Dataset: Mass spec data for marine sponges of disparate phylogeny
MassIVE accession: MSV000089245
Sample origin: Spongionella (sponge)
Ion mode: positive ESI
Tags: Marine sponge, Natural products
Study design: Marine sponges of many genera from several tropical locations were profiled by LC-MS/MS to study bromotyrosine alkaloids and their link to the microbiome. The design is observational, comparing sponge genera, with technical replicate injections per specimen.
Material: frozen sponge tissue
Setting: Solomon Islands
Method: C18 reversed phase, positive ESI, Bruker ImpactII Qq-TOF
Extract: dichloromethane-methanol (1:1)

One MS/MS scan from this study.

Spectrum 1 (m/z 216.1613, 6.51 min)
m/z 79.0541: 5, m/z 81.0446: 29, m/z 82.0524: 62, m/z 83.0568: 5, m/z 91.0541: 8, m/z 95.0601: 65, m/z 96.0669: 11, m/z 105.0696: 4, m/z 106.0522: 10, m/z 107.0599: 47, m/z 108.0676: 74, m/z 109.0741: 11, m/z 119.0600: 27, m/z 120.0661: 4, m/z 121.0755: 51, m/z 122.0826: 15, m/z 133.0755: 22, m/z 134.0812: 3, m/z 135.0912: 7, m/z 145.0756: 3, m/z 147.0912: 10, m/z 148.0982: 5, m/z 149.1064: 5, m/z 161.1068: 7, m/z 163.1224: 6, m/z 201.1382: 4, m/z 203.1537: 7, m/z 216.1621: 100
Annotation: No formula scored well. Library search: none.
